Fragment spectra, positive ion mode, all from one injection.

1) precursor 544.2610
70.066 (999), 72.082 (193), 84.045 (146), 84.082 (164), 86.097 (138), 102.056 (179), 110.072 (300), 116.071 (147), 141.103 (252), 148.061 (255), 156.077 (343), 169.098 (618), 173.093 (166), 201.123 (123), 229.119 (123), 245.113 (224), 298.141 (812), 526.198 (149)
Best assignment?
Small ions: 173.093 C7H13N2O3+, 169.098 C8H13N2O2+, 156.077 C6H10N3O2+, 148.061 C5H10NO4+, 141.103 C7H13N2O+, 116.071 C5H10NO2+, 110.072 C5H8N3+, 102.056 C4H8NO2+, 86.097 C5H12N+, 84.082 C5H10N+, 84.045 C4H6NO+, 72.082 C4H10N+, 70.066 C4H8N+. It comes off at 5.7 min.

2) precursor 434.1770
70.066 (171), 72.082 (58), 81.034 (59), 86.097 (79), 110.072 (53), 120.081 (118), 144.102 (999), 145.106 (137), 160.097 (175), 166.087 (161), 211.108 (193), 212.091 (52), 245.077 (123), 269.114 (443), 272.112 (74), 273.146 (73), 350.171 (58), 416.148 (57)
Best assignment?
Ranked ion formulas (unconfirmed): C17H28N3O10+ 0.37. Small ions: 160.097 C7H14NO3+, 144.102 C7H14NO2+, 120.081 C8H10N+, 110.072 C5H8N3+, 86.097 C5H12N+, 81.034 C5H5O+, 72.082 C4H10N+, 70.066 C4H8N+. It comes off at 5.6 min.

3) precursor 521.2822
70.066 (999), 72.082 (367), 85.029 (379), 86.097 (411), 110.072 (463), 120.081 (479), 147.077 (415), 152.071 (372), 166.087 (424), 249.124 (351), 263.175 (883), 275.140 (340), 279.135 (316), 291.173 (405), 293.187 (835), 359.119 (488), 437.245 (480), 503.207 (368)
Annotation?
Small ions: 152.071 C8H10NO2+, 147.077 C5H11N2O3+, 120.081 C8H10N+, 110.072 C5H8N3+, 86.097 C5H12N+, 85.029 C4H5O2+, 72.082 C4H10N+, 70.066 C4H8N+. It comes off at 5.6 min.

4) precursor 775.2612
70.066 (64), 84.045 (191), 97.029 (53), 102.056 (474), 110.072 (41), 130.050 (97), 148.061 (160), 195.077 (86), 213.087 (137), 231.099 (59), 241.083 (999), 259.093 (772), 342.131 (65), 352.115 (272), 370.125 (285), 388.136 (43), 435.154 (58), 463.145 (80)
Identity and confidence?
Tentative composition C30H43N6O18+. (p = 0.52). It comes off at 5.8 min.
Peak assignments: m/z 463.145 C15H23N6O11+ | m/z 342.131 C14H20N3O7+ | m/z 259.093 C10H15N2O6+ | m/z 241.083 C10H13N2O5+ | m/z 213.087 C9H13N2O4+ | m/z 195.077 C9H11N2O3+ | m/z 148.061 C5H10NO4+ | m/z 130.050 C5H8NO3+ | m/z 110.072 C5H8N3+ | m/z 102.056 C4H8NO2+ | m/z 97.029 C5H5O2+ | m/z 84.045 C4H6NO+ | m/z 70.066 C4H8N+

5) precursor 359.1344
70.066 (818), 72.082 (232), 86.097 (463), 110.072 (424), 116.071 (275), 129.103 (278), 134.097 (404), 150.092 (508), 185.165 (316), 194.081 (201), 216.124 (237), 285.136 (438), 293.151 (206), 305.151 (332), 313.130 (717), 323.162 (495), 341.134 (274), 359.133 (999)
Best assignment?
Ranked ion formulas (unconfirmed): C17H19N4O5+ 0.58. The first would be C17H18N4O5 as [M+H]+. Assuming C17H19N4O5+: peaks explained: 313.130 C16H17N4O3+, 285.136 C15H17N4O2+, 194.081 C10H12NO3+, 150.092 C9H12NO+, 134.097 C9H12N+, 129.103 C6H13N2O+, 116.071 C5H10NO2+, 110.072 C5H8N3+, 86.097 C5H12N+, 72.082 C4H10N+, 70.066 C4H8N+. Precursor loses CH2O2 to 313.130, C2H2O3 to 285.136. It comes off at 5.8 min.

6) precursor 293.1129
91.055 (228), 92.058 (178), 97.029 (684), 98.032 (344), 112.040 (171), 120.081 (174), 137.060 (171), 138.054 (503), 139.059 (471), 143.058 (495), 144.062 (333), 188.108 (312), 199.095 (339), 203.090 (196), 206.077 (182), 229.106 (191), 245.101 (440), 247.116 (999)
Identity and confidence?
Small ions: 120.081 C8H10N+, 112.040 C5H6NO2+, 97.029 C5H5O2+, 91.055 C7H7+. It comes off at 5.6 min.

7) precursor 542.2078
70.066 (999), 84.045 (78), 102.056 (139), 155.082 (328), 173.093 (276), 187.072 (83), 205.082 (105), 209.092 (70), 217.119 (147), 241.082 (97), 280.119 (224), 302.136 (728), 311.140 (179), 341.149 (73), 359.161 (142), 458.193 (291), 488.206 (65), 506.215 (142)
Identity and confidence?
Small ions: 173.093 C7H13N2O3+, 155.082 C7H11N2O2+, 102.056 C4H8NO2+, 84.045 C4H6NO+, 70.066 C4H8N+. It comes off at 5.8 min.

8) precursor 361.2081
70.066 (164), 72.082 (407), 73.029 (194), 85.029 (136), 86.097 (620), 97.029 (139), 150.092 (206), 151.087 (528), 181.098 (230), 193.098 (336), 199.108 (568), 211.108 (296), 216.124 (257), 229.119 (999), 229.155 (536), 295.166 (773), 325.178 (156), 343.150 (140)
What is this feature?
Tentative composition C15H29N4O6+. This ion alone may not settle the call. (p = 0.81). It comes off at 5.6 min.
Peak assignments: m/z 229.155 C11H21N2O3+ | m/z 229.119 C10H17N2O4+ | m/z 216.124 C10H18NO4+ | m/z 211.108 C10H15N2O3+ | m/z 199.108 C9H15N2O3+ | m/z 193.098 C10H13N2O2+ | m/z 181.098 C9H13N2O2+ | m/z 151.087 C8H11N2O+ | m/z 150.092 C9H12NO+ | m/z 97.029 C5H5O2+ | m/z 86.097 C5H12N+ | m/z 85.029 C4H5O2+ | m/z 73.029 C3H5O2+ | m/z 72.082 C4H10N+ | m/z 70.066 C4H8N+

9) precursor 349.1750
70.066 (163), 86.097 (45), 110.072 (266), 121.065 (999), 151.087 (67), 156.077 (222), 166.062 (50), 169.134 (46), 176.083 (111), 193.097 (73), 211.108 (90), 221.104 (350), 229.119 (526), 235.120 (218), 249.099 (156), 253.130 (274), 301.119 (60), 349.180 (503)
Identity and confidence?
Small ions: 156.077 C6H10N3O2+, 151.087 C8H11N2O+, 121.065 C8H9O+, 110.072 C5H8N3+, 70.066 C4H8N+. It comes off at 5.6 min.

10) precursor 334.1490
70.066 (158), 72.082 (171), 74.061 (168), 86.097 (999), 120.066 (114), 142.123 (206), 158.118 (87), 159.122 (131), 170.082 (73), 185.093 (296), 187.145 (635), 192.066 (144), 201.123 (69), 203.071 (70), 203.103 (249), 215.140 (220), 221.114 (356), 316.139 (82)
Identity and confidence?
Tentative composition C14H24NO8+. This ion alone may not settle the call. It comes off at 5.6 min.

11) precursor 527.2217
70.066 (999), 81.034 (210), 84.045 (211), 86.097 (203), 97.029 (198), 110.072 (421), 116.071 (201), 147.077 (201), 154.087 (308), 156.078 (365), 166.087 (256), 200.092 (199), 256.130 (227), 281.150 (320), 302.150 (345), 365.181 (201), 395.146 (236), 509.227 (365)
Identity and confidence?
Small ions: 166.087 C9H12NO2+, 156.078 C6H10N3O2+, 154.087 C8H12NO2+, 147.077 C5H11N2O3+, 116.071 C5H10NO2+, 110.072 C5H8N3+, 97.029 C5H5O2+, 86.097 C5H12N+, 84.045 C4H6NO+, 81.034 C5H5O+. It comes off at 5.6 min.

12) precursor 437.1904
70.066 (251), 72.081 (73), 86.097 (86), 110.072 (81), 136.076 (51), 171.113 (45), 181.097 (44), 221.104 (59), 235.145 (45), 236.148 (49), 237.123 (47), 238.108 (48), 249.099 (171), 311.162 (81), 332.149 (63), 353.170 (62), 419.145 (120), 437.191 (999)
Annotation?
Small ions: 136.076 C8H10NO+, 110.072 C5H8N3+, 86.097 C5H12N+, 72.081 C4H10N+, 70.066 C4H8N+. It comes off at 5.7 min.

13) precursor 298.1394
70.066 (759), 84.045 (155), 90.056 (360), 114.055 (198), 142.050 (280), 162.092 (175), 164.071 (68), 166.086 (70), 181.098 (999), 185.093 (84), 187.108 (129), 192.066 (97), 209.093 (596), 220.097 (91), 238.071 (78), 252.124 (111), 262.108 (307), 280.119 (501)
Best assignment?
Ranked ion formulas (unconfirmed): C13H20N3O5+ 0.45. Small ions: 142.050 C6H8NO3+, 114.055 C5H8NO2+, 90.056 C3H8NO2+, 84.045 C4H6NO+, 70.066 C4H8N+. It comes off at 5.6 min.

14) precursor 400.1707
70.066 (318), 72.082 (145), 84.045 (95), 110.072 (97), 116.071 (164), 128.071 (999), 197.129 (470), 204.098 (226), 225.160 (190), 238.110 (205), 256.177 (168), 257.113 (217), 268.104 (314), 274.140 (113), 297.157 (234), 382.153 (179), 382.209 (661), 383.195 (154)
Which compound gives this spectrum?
Small ions: 128.071 C6H10NO2+, 116.071 C5H10NO2+, 110.072 C5H8N3+, 84.045 C4H6NO+, 72.082 C4H10N+, 70.066 C4H8N+. It comes off at 5.6 min.

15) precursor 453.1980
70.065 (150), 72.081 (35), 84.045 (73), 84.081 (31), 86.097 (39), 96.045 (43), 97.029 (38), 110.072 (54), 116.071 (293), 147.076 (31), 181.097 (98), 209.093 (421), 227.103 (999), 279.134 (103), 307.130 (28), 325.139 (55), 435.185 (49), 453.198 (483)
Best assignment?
Tentative composition C20H29N4O8+. This ion alone may not settle the call. (p = 0.88). It comes off at 5.8 min.
Peak assignments: m/z 453.198 precursor | m/z 279.134 C14H19N2O4+ | m/z 227.103 C10H15N2O4+ | m/z 209.093 C10H13N2O3+ | m/z 181.097 C9H13N2O2+ | m/z 116.071 C5H10NO2+ | m/z 110.072 C5H8N3+ | m/z 96.045 C5H6NO+ | m/z 84.045 C4H6NO+ | m/z 70.065 C4H8N+

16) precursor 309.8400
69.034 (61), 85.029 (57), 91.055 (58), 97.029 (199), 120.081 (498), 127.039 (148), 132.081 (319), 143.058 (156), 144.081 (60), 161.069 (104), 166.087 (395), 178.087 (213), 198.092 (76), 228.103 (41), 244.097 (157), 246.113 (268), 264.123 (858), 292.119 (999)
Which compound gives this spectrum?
Small ions: 97.029 C5H5O2+, 91.055 C7H7+, 85.029 C4H5O2+, 69.034 C4H5O+. It comes off at 5.7 min.

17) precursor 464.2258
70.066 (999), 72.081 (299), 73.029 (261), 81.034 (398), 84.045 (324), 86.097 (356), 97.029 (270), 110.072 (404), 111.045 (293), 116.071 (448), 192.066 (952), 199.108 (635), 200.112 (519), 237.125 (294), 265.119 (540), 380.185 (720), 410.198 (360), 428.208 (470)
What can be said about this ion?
Precursor loses 2 H2O to 428.208. Small ions: 116.071 C5H10NO2+, 111.045 C6H7O2+, 110.072 C5H8N3+, 97.029 C5H5O2+, 84.045 C4H6NO+, 81.034 C5H5O+, 72.081 C4H10N+, 70.066 C4H8N+. It comes off at 5.6 min.

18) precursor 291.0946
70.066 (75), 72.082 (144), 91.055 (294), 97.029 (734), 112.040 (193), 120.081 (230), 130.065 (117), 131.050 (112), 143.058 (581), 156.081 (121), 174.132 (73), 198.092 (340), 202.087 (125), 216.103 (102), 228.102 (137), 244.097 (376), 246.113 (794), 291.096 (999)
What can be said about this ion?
Ion C12H16N2NaO5+, likely [M+Na]+ of C12H16N2O5; structure open. This ion alone may not settle the call. (p = 0.78). It comes off at 5.7 min.
Peak assignments: m/z 291.096 precursor | m/z 202.087 C12H12NO2+ (loss of H4NNaO3) | m/z 156.081 C11H10N+ | m/z 143.058 C7H8N2Na+ | m/z 131.050 C9H7O+ | m/z 130.065 C9H8N+ | m/z 120.081 C8H10N+ | m/z 112.040 C5H6NO2+ | m/z 97.029 C5H5O2+ | m/z 91.055 C7H7+ | m/z 72.082 C4H10N+ | m/z 70.066 C4H8N+

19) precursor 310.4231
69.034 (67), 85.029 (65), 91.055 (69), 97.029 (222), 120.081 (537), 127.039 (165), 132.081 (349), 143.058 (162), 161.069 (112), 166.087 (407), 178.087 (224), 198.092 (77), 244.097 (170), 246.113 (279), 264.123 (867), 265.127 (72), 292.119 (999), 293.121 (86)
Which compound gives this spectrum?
Small ions: 97.029 C5H5O2+, 91.055 C7H7+, 85.029 C4H5O2+, 69.034 C4H5O+. It comes off at 5.7 min.

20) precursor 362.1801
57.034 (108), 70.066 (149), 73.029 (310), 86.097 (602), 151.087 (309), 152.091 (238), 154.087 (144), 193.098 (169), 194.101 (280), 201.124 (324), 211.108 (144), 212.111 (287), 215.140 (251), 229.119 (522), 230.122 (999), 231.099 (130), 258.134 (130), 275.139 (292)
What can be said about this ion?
Small ions: 154.087 C8H12NO2+, 151.087 C8H11N2O+, 86.097 C5H12N+, 73.029 C3H5O2+, 70.066 C4H8N+, 57.034 C3H5O+. It comes off at 5.7 min.

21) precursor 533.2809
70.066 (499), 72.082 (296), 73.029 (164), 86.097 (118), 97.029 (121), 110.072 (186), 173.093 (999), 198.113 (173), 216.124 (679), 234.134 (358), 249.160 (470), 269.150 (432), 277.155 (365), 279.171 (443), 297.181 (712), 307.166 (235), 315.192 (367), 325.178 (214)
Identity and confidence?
Ranked ion formulas (unconfirmed): C23H41N4O10+ 0.17. Small ions: 173.093 C7H13N2O3+, 110.072 C5H8N3+, 97.029 C5H5O2+, 86.097 C5H12N+, 73.029 C3H5O2+, 72.082 C4H10N+, 70.066 C4H8N+. It comes off at 5.8 min.

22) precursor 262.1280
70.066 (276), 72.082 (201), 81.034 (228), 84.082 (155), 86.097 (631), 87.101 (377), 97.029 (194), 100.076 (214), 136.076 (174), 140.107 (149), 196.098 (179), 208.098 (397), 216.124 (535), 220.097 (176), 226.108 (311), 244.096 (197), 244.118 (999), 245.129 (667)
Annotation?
Ion C11H20NO6+, likely [M+H]+ of C11H19NO6; structure open. (p = 0.83). It comes off at 5.6 min.
Peak assignments: m/z 244.118 C11H18NO5+ (loss of H2O) | m/z 226.108 C11H16NO4+ (loss of 2 H2O) | m/z 216.124 C10H18NO4+ (loss of CH2O2) | m/z 208.098 C11H14NO3+ (loss of 3 H2O) | m/z 196.098 C10H14NO3+ (loss of CH6O3) | m/z 140.107 C8H14NO+ | m/z 136.076 C8H10NO+ | m/z 100.076 C5H10NO+ | m/z 97.029 C5H5O2+ | m/z 86.097 C5H12N+ | m/z 84.082 C5H10N+ | m/z 81.034 C5H5O+ | m/z 72.082 C4H10N+ | m/z 70.066 C4H8N+

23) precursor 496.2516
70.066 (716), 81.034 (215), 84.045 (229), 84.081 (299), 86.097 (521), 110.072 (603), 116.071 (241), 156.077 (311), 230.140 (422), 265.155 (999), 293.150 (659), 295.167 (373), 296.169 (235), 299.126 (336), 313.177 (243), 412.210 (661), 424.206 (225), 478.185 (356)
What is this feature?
Small ions: 156.077 C6H10N3O2+, 116.071 C5H10NO2+, 110.072 C5H8N3+, 86.097 C5H12N+, 84.081 C5H10N+, 84.045 C4H6NO+, 81.034 C5H5O+, 70.066 C4H8N+. It comes off at 5.8 min.

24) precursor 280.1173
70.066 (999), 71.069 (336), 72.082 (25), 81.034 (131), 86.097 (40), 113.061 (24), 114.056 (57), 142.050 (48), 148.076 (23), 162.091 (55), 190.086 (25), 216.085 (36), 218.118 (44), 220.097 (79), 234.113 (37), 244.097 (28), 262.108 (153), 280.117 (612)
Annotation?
Precursor loses H2O to 262.108. Small ions: 114.056 C5H8NO2+, 81.034 C5H5O+, 70.066 C4H8N+. It comes off at 5.6 min.

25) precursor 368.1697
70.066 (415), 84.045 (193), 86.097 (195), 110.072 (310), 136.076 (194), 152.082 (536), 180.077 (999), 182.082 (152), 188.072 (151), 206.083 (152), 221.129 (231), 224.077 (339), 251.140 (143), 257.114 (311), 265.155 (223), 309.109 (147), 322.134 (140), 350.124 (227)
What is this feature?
Small ions: 152.082 C7H10N3O+, 136.076 C8H10NO+, 110.072 C5H8N3+, 86.097 C5H12N+, 84.045 C4H6NO+, 70.066 C4H8N+. It comes off at 5.7 min.

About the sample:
Source given for the study: cereal vinegar sediment (food)
Instrument: Q Exactive HF-X
Study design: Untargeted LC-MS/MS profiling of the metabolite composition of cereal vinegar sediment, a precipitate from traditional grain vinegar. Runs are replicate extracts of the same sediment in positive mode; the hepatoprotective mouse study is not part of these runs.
Material: cereal vinegar sediment
Extract: 80% methanol
Method: positive mode, HSS T3, Q Exactive HF-X
Data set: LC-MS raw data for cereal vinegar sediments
Keywords: cereal vinegar sediment, LC-MS
